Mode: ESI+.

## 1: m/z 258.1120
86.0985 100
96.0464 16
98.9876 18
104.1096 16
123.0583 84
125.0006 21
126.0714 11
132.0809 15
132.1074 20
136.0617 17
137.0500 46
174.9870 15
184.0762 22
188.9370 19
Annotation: Composition C8H21NO6P+; not identified further. A better scan would help confirm this. It comes off at 0.5 min.

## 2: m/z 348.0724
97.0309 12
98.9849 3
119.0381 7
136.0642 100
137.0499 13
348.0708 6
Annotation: Likely adenosine 5'-monophosphate, Nc1ncnc2c1ncn2C1OC(COP(=O)(O)O)C(O)C1O (C10H14N5O7P, [M+H]+). Class: Purine nucleotides. It comes off at 0.5 min.
Structure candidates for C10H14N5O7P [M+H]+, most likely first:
- 0.81 adenosine 5'-monophosphate, Nc1ncnc2c1ncn2C1OC(COP(=O)(O)O)C(O)C1O
- 0.03 3'-AMP, Nc1ncnc2c1ncn2C1OC(CO)C(OP(=O)(O)O)C1O
- 0.16 not listed

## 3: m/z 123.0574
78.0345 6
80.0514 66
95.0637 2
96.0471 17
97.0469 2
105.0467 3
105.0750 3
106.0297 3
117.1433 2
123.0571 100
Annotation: Neutral losses: HCN to 96.0471, HNCO to 80.0514. Low-mass fragments fit 78.0345 C5H4N+. It comes off at 1.2 min.

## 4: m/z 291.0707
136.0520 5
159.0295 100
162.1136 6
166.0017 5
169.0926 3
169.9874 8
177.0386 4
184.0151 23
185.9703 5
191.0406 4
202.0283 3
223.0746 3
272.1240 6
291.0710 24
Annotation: [M+Na]+ of C10H12N4O5; best candidate, uncertain: Inosine, O=c1nc[nH]c2c1ncn2C1OC(CO)C(O)C1O. A better scan would help confirm this. It comes off at 0.4 min.
Structure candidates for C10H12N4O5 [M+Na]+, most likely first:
- 0.69 Inosine, O=c1nc[nH]c2c1ncn2C1OC(CO)C(O)C1O
- 0.04 Allopurinol riboside, OCC1OC(n2ncc3c(O)ncnc32)C(O)C1O
- 0.27 not listed

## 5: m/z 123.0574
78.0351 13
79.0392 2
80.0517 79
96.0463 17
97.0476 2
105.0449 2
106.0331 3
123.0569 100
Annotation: Neutral losses: HCN to 96.0463, HNCO to 80.0517, CH3NO to 78.0351. It comes off at 1.0 min.

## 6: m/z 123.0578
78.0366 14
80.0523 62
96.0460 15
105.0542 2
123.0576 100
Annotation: Neutral losses: HCN to 96.0460, HNCO to 80.0523, CH3NO to 78.0366. Low-mass fragments fit 96.0460 C5H6NO+. It comes off at 1.1 min.

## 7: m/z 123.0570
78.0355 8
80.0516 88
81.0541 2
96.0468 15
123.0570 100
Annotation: Neutral losses: HCN to 96.0468, HNCO to 80.0516. It comes off at 0.4 min.

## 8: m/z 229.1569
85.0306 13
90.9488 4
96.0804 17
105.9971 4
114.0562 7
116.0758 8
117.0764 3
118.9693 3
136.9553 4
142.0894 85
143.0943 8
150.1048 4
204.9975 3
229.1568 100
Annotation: Composition C11H21N2O3+; not identified further. A better scan would help confirm this. It comes off at 0.9 min.

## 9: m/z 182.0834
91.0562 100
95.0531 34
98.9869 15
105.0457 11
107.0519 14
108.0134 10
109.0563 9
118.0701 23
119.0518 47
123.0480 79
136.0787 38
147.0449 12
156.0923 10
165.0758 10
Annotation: Ranked ion formulas (unconfirmed): C6H16NO3S+ (score 0.40, explains 47%). Neutral losses: CH2O2 to 136.0787, C2H5NO2 to 107.0519. It comes off at 0.5 min.

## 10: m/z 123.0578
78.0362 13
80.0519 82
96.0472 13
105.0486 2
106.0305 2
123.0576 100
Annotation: Neutral losses: HCN to 96.0472, HNCO to 80.0519, CH3NO to 78.0362. It comes off at 0.4 min.

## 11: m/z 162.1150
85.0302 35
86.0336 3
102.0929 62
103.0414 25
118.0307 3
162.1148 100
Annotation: Neutral losses: C3H9N to 103.0414, C2H4O2 to 102.0929. Low-mass fragments fit 102.0929 C5H12NO+. It comes off at 0.3 min.

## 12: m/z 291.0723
120.0825 30 C8H10N+
142.9500 7
147.0798 9
152.0088 9
159.0307 100
162.1158 15
166.0022 10
169.9909 12
184.0158 14
185.0211 7
190.9659 8
191.0431 12
192.0320 9
291.0720 47 C10H12N4NaO5+ precursor
Annotation: [M+Na]+ of C10H12N4O5; best candidate, uncertain: Inosine, O=c1nc[nH]c2c1ncn2C1OC(CO)C(O)C1O. A better scan would help confirm this. It comes off at 0.4 min.
Structure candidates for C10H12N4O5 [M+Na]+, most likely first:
- 0.68 Inosine, O=c1nc[nH]c2c1ncn2C1OC(CO)C(O)C1O
- 0.04 Allopurinol riboside, OCC1OC(n2ncc3c(O)ncnc32)C(O)C1O
- 0.28 not listed

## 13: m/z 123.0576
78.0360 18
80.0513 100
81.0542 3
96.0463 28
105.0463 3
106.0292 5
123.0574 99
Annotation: Neutral losses: HCN to 96.0463, HNCO to 80.0513, CH3NO to 78.0360. It comes off at 0.9 min.

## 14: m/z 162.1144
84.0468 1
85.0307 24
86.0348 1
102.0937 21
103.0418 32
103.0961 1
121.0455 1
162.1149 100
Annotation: Neutral losses: C3H9N to 103.0418, C2H4O2 to 102.0937. It comes off at 0.3 min.

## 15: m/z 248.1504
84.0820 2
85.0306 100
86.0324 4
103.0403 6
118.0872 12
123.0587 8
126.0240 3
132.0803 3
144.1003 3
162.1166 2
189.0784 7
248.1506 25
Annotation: Tentative composition C11H22NO5+. A better scan would help confirm this. Much of the strong signal is not assigned to this ion. It comes off at 0.4 min.

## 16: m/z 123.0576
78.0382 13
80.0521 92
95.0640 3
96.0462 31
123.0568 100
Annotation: Neutral losses: HCN to 96.0462, HNCO to 80.0521. It comes off at 1.2 min.

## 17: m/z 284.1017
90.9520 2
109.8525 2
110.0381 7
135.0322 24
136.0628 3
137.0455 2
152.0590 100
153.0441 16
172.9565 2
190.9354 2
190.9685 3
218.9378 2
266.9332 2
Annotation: Likely formula C10H13N5O5 ([M+H]+, ion C10H14N5O5+). A better scan would help confirm this. It comes off at 0.6 min.
Structure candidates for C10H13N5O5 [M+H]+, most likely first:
- 0.29 Guanosine, Nc1nc2c(ncn2C2OC(CO)C(O)C2O)c(=O)[nH]1
- 0.71 not listed

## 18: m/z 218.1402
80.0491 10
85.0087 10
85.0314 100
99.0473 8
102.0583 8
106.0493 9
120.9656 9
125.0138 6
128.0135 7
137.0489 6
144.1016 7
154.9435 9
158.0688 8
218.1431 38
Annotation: Tentative composition C10H20NO4+. A better scan would help confirm this. Much of the strong signal is not assigned to this ion. It comes off at 0.5 min.

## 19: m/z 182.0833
91.0561 95
95.0498 34 C6H7O+ (*c1ccc(O)cc1)
98.9835 15
105.0457 10
112.0766 9 C6H10NO+ loss of C3H2O2
115.0083 9
119.0502 72 C8H7O+ loss of CH5NO2
122.0616 19 C7H8NO+ loss of C2H4O2
122.9861 14
123.0478 42
125.0489 8
128.0764 9
136.0774 100 C8H10NO+ tyrosine immonium
174.9904 10
Annotation: Likely Tyrosine, NC(Cc1ccc(O)cc1)C(=O)O (C9H11NO3, [M+H]+). A better scan would help confirm this. It comes off at 0.5 min.
Structure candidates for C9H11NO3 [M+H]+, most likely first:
- 0.82 Tyrosine, NC(Cc1ccc(O)cc1)C(=O)O
- 0.18 not listed

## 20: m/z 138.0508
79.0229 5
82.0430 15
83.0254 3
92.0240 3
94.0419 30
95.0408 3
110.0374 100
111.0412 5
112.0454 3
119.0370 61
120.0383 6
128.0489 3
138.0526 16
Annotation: Tentative composition C2H8N3O4+. May be an in-source fragment. It comes off at 0.5 min.

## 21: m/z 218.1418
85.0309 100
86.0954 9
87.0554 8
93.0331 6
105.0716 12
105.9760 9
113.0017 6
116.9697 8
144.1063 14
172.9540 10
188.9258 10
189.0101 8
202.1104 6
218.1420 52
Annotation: Low-mass fragments fit 86.0954 C5H12N+. It comes off at 0.6 min.

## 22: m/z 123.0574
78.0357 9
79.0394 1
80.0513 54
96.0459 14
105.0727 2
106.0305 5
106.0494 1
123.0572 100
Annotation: Neutral losses: HCN to 96.0459, HNCO to 80.0513, CH3NO to 78.0357. Low-mass fragments fit 96.0459 C5H6NO+. It comes off at 1.0 min.

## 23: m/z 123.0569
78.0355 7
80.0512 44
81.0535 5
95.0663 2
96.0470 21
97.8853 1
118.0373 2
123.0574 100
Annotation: Neutral losses: HCN to 96.0470, HNCO to 80.0512, CH3NO to 78.0355. Low-mass fragments fit 80.0512 C5H6N+. It comes off at 0.4 min.

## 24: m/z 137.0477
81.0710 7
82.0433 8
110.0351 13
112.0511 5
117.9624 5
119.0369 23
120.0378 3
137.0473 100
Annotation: Neutral losses: H2O to 119.0369. It comes off at 1.1 min.

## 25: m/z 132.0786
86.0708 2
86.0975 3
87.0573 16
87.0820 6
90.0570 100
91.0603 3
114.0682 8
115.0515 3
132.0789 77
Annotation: Neutral losses: CH3NO to 87.0573. Low-mass fragments fit 87.0820 C5H11O+. It comes off at 0.3 min.

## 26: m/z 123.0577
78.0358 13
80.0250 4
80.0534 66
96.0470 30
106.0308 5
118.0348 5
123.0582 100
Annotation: Neutral losses: HCN to 96.0470, CH3NO to 78.0358. It comes off at 0.2 min.

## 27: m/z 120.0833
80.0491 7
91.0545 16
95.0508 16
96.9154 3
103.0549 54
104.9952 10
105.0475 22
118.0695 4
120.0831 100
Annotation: Low-mass fragments fit 103.0549 C8H7+. It comes off at 0.5 min.

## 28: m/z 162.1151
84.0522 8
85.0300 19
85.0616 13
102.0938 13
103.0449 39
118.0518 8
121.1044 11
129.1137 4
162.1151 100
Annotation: Neutral losses: C2H4O2 to 102.0938. It comes off at 0.6 min.

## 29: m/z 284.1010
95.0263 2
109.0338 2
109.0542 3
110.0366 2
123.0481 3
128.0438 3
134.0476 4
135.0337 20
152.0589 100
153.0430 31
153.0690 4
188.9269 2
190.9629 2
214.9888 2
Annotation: Likely formula C10H13N5O5 ([M+H]+, ion C10H14N5O5+). A better scan would help confirm this. It comes off at 0.6 min.
Structure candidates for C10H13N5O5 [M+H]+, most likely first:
- 0.23 Guanosine, Nc1nc2c(ncn2C2OC(CO)C(O)C2O)c(=O)[nH]1
- 0.03 7-beta-Ribofuranosylguanine, Nc1nc2ncn(C3OC(CO)C(O)C3O)c2c(=O)[nH]1
- 0.03 Crotonoside, Nc1nc(O)nc2c1ncn2C1OC(CO)C(O)C1O
- 0.71 not listed

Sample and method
Species: Mus musculus
Instrument: maXis
Preparation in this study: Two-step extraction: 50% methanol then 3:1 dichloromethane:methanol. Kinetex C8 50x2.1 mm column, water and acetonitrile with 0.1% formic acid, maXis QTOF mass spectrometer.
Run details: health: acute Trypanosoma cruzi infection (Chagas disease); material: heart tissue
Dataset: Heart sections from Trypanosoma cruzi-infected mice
